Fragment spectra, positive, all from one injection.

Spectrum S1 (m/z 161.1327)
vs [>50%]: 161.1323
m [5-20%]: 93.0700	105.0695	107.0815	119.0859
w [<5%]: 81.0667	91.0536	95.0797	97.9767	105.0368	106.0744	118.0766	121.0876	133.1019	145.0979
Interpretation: Ion formula C12H17+; adduct and structure open. This scan alone may not settle the call. Retention 393 s.
Peaks:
  161.1323 C12H17+ (precursor)
  133.1019 C10H13+ (loss of C2H4)
  119.0859 C9H11+ (loss of C3H6)
  105.0695 C8H9+ (loss of C4H8)
  93.0700 C7H9+ (loss of C5H8)
  91.0536 C7H7+ (loss of C5H10)

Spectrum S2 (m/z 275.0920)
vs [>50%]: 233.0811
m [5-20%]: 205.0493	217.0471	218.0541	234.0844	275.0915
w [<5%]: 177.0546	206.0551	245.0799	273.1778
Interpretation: Best ion formula, uncertain: C15H15O5+. This scan alone may not settle the call. Retention 386 s.
Peaks:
  275.0915 C15H15O5+ (precursor)
  233.0811 C13H13O4+ (loss of C2H2O)
  205.0493 C11H9O4+ (loss of C4H6O)

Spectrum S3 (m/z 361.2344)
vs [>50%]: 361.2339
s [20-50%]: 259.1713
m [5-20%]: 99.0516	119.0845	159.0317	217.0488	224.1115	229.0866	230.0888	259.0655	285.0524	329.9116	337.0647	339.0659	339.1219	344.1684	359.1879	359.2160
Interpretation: Best ion formula, uncertain: C20H34NaO4+. This scan alone may not settle the call. Retention 388 s.

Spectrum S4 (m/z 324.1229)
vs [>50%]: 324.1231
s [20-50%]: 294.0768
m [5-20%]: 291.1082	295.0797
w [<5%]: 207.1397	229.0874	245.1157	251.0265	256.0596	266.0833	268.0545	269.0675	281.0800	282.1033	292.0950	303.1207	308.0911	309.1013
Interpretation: Ion formula C19H18NO4+; adduct and structure open. This scan alone may not settle the call. Retention 399 s.
Peaks:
  324.1231 C19H18NO4+ (precursor)
  308.0911 C18H14NO4+ (loss of CH4)
  294.0768 C17H12NO4+ (loss of C2H6)
  281.0800 C17H13O4+ (loss of C2H5N)
  256.0596 C14H10NO4+ (loss of C5H8)

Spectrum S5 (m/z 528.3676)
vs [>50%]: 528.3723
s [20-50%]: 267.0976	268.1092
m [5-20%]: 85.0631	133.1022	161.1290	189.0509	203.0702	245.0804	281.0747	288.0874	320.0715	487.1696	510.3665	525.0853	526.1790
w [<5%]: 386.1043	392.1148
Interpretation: By mass alone: 161.1290 C7H17N2O2+. Retention 389 s.

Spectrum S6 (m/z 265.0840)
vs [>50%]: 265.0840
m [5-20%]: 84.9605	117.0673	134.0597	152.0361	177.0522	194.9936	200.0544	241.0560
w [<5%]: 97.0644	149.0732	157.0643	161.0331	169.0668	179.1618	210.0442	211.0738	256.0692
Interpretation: Ion formula C15H14NaO3+; adduct and structure open. Another ion of the same compound would help confirm this. Retention 385 s.

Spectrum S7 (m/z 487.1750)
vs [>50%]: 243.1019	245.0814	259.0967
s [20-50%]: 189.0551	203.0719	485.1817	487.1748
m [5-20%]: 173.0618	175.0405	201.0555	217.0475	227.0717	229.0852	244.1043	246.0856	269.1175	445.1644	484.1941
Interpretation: C29H27O7+; most likely C29H26O7 as [M+H]+. No structure assigned. Retention 391 s.
Peaks:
  487.1748 C29H27O7+ (precursor)
  445.1644 C27H25O6+ (loss of C2H2O)
  269.1175 C17H17O3+
  259.0967 C15H15O4+
  245.0814 C14H13O4+
  243.1019 C15H15O3+
  229.0852 C14H13O3+
  201.0555 C12H9O3+
  189.0551 C11H9O3+

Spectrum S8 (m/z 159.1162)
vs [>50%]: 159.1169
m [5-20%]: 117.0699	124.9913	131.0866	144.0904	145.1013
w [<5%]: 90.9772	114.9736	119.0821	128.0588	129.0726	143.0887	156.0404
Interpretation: Mass differences fit C3H6 to 117.0699. By mass alone: 145.1013 C11H13+, 117.0699 C9H9+. Retention 383 s.

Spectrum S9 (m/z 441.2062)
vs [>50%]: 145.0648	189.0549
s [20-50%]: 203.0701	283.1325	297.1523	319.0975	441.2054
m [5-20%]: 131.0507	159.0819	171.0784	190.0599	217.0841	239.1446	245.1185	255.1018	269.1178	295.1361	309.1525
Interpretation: Probably not a sample metabolite as such: calcium adduct ion, CaC17H39NO7S+. Retention 396 s.

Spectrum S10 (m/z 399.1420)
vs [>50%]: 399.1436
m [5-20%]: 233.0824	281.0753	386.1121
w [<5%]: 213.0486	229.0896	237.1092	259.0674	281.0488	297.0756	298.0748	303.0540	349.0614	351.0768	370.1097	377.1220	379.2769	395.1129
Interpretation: Ion formula C20H24NaO7+; adduct and structure open. This scan alone may not settle the call. Retention 383 s.

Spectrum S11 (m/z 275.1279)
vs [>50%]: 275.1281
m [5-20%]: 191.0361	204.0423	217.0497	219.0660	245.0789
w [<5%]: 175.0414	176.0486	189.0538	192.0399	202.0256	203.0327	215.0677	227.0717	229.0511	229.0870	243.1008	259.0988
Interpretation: Ion formula C16H19O4+; adduct and structure open. This scan alone may not settle the call. Retention 396 s.

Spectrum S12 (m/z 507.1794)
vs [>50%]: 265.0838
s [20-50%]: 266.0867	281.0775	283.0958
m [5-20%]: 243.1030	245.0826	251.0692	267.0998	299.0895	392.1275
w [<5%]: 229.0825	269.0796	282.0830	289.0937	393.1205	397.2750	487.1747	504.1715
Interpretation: Best ion formula, uncertain: C30H28NaO6+. Retention 386 s.
Peaks:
  299.0895 C15H16NaO5+
  283.0958 C17H15O4+
  281.0775 C15H14NaO4+
  267.0998 C15H16NaO3+
  265.0838 C15H14NaO3+
  251.0692 C16H11O3+

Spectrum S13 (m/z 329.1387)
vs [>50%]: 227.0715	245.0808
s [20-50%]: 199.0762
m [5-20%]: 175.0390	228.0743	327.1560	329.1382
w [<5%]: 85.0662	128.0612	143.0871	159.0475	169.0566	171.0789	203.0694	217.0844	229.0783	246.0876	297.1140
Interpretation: Best ion formula, uncertain: C19H21O5+. This scan alone may not settle the call. Retention 392 s.

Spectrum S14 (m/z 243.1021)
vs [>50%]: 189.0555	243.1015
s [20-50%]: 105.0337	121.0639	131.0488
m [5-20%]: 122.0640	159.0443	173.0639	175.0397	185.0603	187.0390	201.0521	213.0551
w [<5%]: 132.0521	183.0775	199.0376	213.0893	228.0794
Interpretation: Ion formula C15H15O3+; adduct and structure open. This scan alone may not settle the call. Retention 395 s.
Peaks:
  243.1015 C15H15O3+ (precursor)
  213.0551 C13H9O3+ (loss of C2H6)
  189.0555 C11H9O3+ (loss of C4H6)
  187.0390 C11H7O3+ (loss of C4H8)
  185.0603 C12H9O2+ (loss of C3H6O)
  175.0397 C10H7O3+ (loss of C5H8)
  159.0443 C10H7O2+ (loss of C5H8O)
  131.0488 C9H7O+
  121.0639 C8H9O+
  105.0337 C7H5O+
Candidates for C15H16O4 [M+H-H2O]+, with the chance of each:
  Auraptenol, C=C(C)C(O)Cc1c(OC)ccc2ccc(=O)oc12 0.19
  Micromarin F, COc1ccc2ccc(=O)oc2c1CC=C(C)CO 0.06
  other 0.75

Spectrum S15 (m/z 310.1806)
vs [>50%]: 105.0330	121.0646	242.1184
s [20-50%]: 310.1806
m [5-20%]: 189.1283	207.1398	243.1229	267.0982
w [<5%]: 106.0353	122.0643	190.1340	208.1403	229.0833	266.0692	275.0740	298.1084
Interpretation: Ion formula C20H24NO2+; adduct and structure open. This scan alone may not settle the call. Retention 396 s.
Peaks:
  310.1806 C20H24NO2+ (precursor)
  242.1184 C15H16NO2+ (loss of C5H8)
  121.0646 C8H9O+
  105.0330 C7H5O+

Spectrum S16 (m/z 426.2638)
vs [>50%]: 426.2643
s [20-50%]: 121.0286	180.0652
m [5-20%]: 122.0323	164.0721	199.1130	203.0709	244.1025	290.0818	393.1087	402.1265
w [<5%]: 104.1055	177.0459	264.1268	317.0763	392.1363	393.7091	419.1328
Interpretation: Best ion formula, uncertain: C26H36NO4+. This scan alone may not settle the call. Retention 388 s.
Peaks:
  426.2643 C26H36NO4+ (precursor)
  203.0709 C12H11O3+
  180.0652 C9H10NO3+
  121.0286 C7H5O2+

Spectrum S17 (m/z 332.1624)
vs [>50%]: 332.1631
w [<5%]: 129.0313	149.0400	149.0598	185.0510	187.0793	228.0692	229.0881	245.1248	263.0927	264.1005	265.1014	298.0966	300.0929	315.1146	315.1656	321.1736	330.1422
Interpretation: Ion formula C20H23NNaO2+; adduct and structure open. Another ion of the same compound would help confirm this. Retention 396 s.

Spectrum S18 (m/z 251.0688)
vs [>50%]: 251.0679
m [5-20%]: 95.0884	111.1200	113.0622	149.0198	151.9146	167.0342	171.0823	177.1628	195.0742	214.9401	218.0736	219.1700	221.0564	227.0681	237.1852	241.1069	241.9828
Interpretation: Ion formula C14H12NaO3+; adduct and structure open. Another ion of the same compound would help confirm this. Retention 393 s.

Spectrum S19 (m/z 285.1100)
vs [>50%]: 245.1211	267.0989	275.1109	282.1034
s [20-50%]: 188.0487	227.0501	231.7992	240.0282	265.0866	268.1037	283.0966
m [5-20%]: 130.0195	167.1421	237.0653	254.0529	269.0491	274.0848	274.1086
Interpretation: Best ion formula, uncertain: C15H18NaO4+. Some main peaks are unassigned, so the spectrum may be mixed. Retention 399 s.

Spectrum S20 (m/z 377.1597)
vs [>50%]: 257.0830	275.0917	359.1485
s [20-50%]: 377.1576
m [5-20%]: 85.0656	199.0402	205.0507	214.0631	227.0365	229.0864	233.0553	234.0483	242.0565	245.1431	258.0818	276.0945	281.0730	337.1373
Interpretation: Ion formula C20H25O7+; adduct and structure open. This scan alone may not settle the call. Retention 383 s.
Peaks:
  377.1576 C20H25O7+ (precursor)
  359.1485 C20H23O6+ (loss of H2O)
  275.0917 C15H15O5+
  229.0864 C14H13O3+
  85.0656 C5H9O+
Candidates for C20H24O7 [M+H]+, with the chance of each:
  Grandmarin isovalerate, COc1cc2c(c3oc(=O)ccc13)C(O)C(OC(=O)CC(C)C)C(C)(C)O2 0.08
  C=C(COC(=O)C(C)(C)C)C(O)C(O)c1c(OC)ccc2ccc(=O)oc12 0.03
  other 0.89

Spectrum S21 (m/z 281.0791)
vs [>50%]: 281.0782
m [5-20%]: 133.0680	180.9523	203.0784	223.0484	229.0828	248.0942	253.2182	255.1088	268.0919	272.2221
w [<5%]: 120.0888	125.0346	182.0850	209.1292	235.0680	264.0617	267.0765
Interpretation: Ion formula C15H14NaO4+; adduct and structure open. Another ion of the same compound would help confirm this. Retention 382 s.

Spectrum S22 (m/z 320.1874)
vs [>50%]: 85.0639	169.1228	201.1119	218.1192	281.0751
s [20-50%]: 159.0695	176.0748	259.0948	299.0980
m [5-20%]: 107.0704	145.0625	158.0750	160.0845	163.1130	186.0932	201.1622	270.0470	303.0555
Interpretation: Best ion formula, uncertain: C18H26NO4+. This scan alone may not settle the call. Some main peaks are unassigned, so the spectrum may be mixed. Retention 389 s.

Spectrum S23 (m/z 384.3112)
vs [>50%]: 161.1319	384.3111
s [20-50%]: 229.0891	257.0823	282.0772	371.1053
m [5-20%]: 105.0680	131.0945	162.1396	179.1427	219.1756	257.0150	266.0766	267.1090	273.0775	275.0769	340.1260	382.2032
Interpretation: Best ion formula, uncertain: C22H42NO4+. Retention 403 s.

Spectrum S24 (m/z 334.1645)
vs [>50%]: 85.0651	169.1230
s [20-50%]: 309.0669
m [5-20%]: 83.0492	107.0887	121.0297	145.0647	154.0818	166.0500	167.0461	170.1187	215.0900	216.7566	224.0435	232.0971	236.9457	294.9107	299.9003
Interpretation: Best ion formula, uncertain: C18H24NO5+. This scan alone may not settle the call. Retention 389 s.
Peaks:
  232.0971 C13H14NO3+
  169.1230 C10H17O2+
  166.0500 C8H8NO3+
  145.0647 C10H9O+
  85.0651 C5H9O+
  83.0492 C5H7O+

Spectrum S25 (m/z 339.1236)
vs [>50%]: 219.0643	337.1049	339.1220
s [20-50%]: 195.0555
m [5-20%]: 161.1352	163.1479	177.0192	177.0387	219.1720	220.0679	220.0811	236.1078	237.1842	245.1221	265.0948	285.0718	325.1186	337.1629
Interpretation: Ion formula C20H19O5+; adduct and structure open. This scan alone may not settle the call. Retention 403 s.

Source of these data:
Species: Citrus sinensis
MS platform: maXis 4G
Study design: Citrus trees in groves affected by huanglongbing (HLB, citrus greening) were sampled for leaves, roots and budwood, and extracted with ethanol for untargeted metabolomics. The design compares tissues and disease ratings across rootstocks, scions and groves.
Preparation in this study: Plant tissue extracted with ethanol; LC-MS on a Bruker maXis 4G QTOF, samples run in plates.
Sample metadata: hlb disease rating: 2; genotype: rootstock: Sour Orange; strain: Parson Brown; material: Roots; health: Survivor
Project: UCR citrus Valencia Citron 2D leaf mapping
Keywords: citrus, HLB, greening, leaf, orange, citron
